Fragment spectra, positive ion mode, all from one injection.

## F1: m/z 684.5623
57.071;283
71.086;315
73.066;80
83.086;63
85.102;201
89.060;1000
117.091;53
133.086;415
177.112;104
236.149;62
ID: [M+NH4]+ of C36H74O10; a weak lead is CCCCCCCCCCCCCCCCCCOCCOCCOCCOCCOCCOCCOCCOCCOCCO or something close to it. Class: Organooxygen compounds. (p = 0.54). Elutes at 11.9 min.
Possible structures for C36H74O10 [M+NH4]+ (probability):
  CCCCCCCCCCCCCCCCCCOCCOCCOCCOCCOCCOCCOCCOCCOCCO, p=0.54
  other, p=0.46
Peak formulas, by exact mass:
  57.071 C4H9+
  71.086 C5H11+
  73.066 C4H9O+
  83.086 C6H11+
  85.102 C6H13+
  117.091 C6H13O2+
  236.149 C10H22NO5+

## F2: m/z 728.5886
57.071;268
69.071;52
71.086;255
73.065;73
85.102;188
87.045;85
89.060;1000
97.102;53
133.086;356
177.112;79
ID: [M+NH4]+ of C38H78O11; a weak lead is CCCCCCCCCCCCCCCCCCOCCOCCOCCOCCOCCOCCOCCOCCOCCOCCO or something close to it. Class: Organooxygen compounds. (p = 0.69). Elutes at 11.9 min.
Possible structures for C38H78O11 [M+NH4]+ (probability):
  CCCCCCCCCCCCCCCCCCOCCOCCOCCOCCOCCOCCOCCOCCOCCOCCO, p=0.69
  other, p=0.31
Peak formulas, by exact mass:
  57.071 C4H9+
  69.071 C5H9+
  71.086 C5H11+
  73.065 C4H9O+
  85.102 C6H13+
  87.045 C4H7O2+
  97.102 C7H13+

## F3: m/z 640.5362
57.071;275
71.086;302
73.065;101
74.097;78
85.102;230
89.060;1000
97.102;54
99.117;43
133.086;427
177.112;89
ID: [M+NH4]+ of C34H70O9; a weak lead is CCCCCCCCCCCCCCCCCCOCCOCCOCCOCCOCCOCCOCCOCCO or something close to it. Class: Organooxygen compounds. (p = 0.62). Elutes at 11.9 min.
Possible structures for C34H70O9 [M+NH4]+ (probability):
  CCCCCCCCCCCCCCCCCCOCCOCCOCCOCCOCCOCCOCCOCCO, p=0.62
  other, p=0.38
Peak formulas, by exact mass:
  57.071 C4H9+
  71.086 C5H11+
  73.065 C4H9O+
  85.102 C6H13+
  97.102 C7H13+
  99.117 C7H15+

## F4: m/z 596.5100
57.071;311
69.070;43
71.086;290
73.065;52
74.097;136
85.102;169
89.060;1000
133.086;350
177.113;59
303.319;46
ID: Ion C32H70NO8+, likely [M+NH4]+ of C32H66O8; structure open. Class: Organooxygen compounds. (p = 0.85). Elutes at 11.9 min.
Possible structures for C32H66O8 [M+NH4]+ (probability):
  CCCCCCCCCCCCCCCCCCOCCOCCOCCOCCOCCOCCOCCO, p=0.49
  other, p=0.51
Peak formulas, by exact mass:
  57.071 C4H9+
  69.070 C5H9+
  71.086 C5H11+
  73.065 C4H9O+
  85.102 C6H13+

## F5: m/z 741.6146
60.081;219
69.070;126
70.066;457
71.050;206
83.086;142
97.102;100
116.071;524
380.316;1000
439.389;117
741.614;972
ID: By mass alone: 116.071 C5H10NO2+, 97.102 C7H13+, 83.086 C6H11+, 71.050 C4H7O+, 70.066 C4H8N+, 69.070 C5H9+, 60.081 C3H10N+. Elutes at 11.9 min.

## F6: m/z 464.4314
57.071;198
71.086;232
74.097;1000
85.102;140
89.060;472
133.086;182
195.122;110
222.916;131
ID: Ion formula C26H58NO5+; adduct and structure open. Class: Organooxygen compounds. A better scan would help confirm this. (p = 0.97). Elutes at 11.9 min.
Peak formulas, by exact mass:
  57.071 C4H9+
  71.086 C5H11+
  85.102 C6H13+

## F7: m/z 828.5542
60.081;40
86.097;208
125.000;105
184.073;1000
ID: Probably PC 40:9, C48H78NO8P, as [M+H]+. (p = 0.88). Elutes at 12.0 min.
Peak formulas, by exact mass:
  60.081 C3H10N+
  86.097 C5H12N+
  125.000 C2H6O4P+
  184.073 C5H15NO4P+

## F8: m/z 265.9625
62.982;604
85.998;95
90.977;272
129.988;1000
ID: Reads as inorganic or metal-containing ion. (p = 0.80). Elutes at 12.0 min.

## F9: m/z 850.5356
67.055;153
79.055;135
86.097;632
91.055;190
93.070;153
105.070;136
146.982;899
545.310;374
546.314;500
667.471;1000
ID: Ion C48H78NNaO8P+, likely [M+Na]+ of C48H78NO8P; structure open. (p = 0.88). Elutes at 12.0 min.
Peak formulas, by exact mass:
  67.055 C5H7+
  79.055 C6H7+
  86.097 C5H12N+
  91.055 C7H7+
  93.070 C7H9+
  105.070 C8H9+
  146.982 C2H5NaO4P+
  546.314 C32H46NNaO3P+

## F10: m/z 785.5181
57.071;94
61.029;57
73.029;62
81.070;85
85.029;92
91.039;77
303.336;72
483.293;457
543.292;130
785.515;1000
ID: By mass alone: 91.039 C3H7O3+, 85.029 C4H5O2+, 81.070 C6H9+, 73.029 C3H5O2+, 61.029 C2H5O2+, 57.071 C4H9+. Elutes at 12.0 min.

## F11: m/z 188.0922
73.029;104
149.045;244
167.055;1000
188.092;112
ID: Reads as siloxane background ion. (p = 0.95). Elutes at 12.0 min.

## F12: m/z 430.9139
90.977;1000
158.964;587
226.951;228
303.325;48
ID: Likely salt cluster ion: C6H6O12Na7+. (p = 0.84). Elutes at 12.1 min.

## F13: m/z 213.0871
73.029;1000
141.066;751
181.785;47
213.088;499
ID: Ion C9H13N2O4+, likely [M+H]+ of C9H12N2O4; structure open. (p = 0.89). Elutes at 12.1 min.
Peak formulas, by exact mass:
  73.029 C3H5O2+
  141.066 C6H9N2O2+ (loss of C3H4O2)
  213.088 precursor

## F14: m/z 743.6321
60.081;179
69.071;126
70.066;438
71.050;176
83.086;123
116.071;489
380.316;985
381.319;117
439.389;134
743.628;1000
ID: By mass alone: 116.071 C5H10NO2+, 83.086 C6H11+, 71.050 C4H7O+, 70.066 C4H8N+, 69.071 C5H9+, 60.081 C3H10N+. Elutes at 12.2 min.

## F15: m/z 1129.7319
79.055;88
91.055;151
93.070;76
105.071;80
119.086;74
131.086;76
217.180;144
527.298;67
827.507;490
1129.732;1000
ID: By mass alone: 131.086 C10H11+, 119.086 C9H11+, 105.071 C8H9+, 93.070 C7H9+, 91.055 C7H7+, 79.055 C6H7+. Elutes at 12.2 min.

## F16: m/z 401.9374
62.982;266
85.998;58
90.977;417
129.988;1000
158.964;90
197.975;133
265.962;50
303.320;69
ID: Reads as inorganic or metal-containing ion. (p = 0.80). Elutes at 12.3 min.

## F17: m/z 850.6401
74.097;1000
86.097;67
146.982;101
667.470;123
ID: By mass alone: 86.097 C5H12N+, 74.097 C4H12N+. Elutes at 12.4 min.

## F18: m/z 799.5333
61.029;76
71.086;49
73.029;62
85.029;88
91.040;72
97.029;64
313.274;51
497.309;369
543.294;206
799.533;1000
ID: Ion C45H76NaO10+, likely [M+Na]+ of C45H76O10; structure open. (p = 0.71). Elutes at 12.4 min.
Peak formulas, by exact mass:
  61.029 C2H5O2+
  71.086 C5H11+
  73.029 C3H5O2+
  85.029 C4H5O2+
  91.040 C3H7O3+
  97.029 C5H5O2+
  313.274 C19H37O3+
  497.309 C25H46NaO8+
  543.294 C29H44NaO8+
  799.533 precursor

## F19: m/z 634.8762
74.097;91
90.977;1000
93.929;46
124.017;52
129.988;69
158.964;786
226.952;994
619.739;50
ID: Reads as inorganic or metal-containing ion. (p = 0.80). Elutes at 12.4 min.

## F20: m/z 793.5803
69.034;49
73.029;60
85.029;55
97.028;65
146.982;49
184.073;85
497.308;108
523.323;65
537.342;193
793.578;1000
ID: By mass alone: 85.029 C4H5O2+, 73.029 C3H5O2+, 69.034 C4H5O+. Elutes at 12.5 min.

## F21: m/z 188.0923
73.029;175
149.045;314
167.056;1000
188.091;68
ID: Reads as siloxane background ion. (p = 0.95). Elutes at 12.6 min.

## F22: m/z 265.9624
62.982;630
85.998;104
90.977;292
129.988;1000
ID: Reads as inorganic or metal-containing ion. (p = 0.80). Elutes at 12.6 min.

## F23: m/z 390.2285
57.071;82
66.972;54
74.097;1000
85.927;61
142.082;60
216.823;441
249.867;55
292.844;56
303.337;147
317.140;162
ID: By mass alone: 74.097 C4H12N+, 57.071 C4H9+. Elutes at 12.7 min.

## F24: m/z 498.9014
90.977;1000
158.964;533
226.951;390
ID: Likely salt cluster ion: C7H3O10F6Na6+. (p = 0.96). Elutes at 12.7 min.

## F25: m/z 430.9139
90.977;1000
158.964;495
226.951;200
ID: Likely salt cluster ion: C6H6O12Na7+. (p = 0.84). Elutes at 12.7 min.

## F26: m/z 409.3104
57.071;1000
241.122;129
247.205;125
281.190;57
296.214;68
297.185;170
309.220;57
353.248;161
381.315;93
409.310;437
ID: Ion C28H41O2+, likely [M+H]+ of C28H40O2; structure open. (p = 0.80). Elutes at 12.8 min.
Possible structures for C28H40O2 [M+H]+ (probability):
  CC(C)(C)C1=CC(=C2C=C(C(C)(C)C)C(=O)C(C(C)(C)C)=C2)C=C(C(C)(C)C)C1=O, p=0.48
  CC(C)(C)C1=CC(=C2C=C(C(C)(C)C)C=C(C(C)(C)C)C2=O)C(=O)C(C(C)(C)C)=C1, p=0.08
  CC(C)(C)C1=CC(=O)C=C(C(C)(C)C)C1=C1C(C(C)(C)C)=CC(=O)C=C1C(C)(C)C, p=0.05
  CC(C)(C)C1=CC(=C2C=C(C(C)(C)C)C(=O)C(C(C)(C)C)=C2)C(=O)C(C(C)(C)C)=C1, p=0.05
  CC(C)CC1=CC(=C2C=C(C(C)(C)C)C(=O)C(C(C)(C)C)=C2)C=C(CC(C)C)C1=O, p=0.04
  other, p=0.30
Peak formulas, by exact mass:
  57.071 C4H9+
  297.185 C20H25O2+
  353.248 C24H33O2+ (loss of C4H8)
  409.310 precursor

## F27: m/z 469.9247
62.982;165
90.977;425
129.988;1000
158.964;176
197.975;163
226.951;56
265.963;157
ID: Reads as inorganic or metal-containing ion. (p = 0.80). Elutes at 12.8 min.

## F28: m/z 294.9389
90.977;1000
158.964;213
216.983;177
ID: Reads as inorganic or metal-containing ion. (p = 0.80). Elutes at 12.9 min.

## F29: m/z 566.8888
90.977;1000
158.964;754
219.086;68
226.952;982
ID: Reads as inorganic or metal-containing ion. (p = 0.80). Elutes at 12.9 min.

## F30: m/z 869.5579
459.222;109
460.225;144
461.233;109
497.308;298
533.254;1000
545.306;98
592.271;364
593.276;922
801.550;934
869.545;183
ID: Tentative composition C55H73N4O5+. (p = 0.51). Elutes at 13.0 min.
Possible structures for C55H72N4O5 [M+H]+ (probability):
  C=Cc1c(C)c2cc3nc(c4c5[nH]c(cc6nc(cc1[nH]2)C(C)=C6CC)c(C)c5C(=O)C4C(=O)OC)C(CCC(=O)OCC=C(C)CCC=C(C)CCCC(C)CCCC(C)C)C3C (in silico), p=0.13
  other, p=0.87
Peak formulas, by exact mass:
  459.222 C32H29NO2+•
  460.225 C27H30N3O4+
  461.233 C29H33O5+
  497.308 C34H41O3+
  545.306 C38H41O3+
  592.271 C35H36N4O5+•
  593.276 C35H37N4O5+

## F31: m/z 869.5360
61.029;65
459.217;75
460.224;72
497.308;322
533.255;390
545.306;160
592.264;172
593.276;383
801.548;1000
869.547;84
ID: No confident match or formula. Elutes at 13.0 min.

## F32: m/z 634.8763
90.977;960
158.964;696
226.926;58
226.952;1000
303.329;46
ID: Reads as inorganic or metal-containing ion. (p = 0.80). Elutes at 13.0 min.

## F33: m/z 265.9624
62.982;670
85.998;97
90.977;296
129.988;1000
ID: Reads as inorganic or metal-containing ion. (p = 0.80). Elutes at 13.0 min.

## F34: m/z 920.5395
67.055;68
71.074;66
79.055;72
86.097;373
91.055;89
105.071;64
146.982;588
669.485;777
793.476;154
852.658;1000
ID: By mass alone: 105.071 C8H9+, 91.055 C7H7+, 86.097 C5H12N+, 79.055 C6H7+. Elutes at 13.0 min.

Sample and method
Source given for the study: environmental samples
Instrument: Q Exactive HF
Preparation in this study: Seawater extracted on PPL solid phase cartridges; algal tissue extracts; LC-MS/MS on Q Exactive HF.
Setting: kelp forest site 2
Material: algal tissue extract
Dataset: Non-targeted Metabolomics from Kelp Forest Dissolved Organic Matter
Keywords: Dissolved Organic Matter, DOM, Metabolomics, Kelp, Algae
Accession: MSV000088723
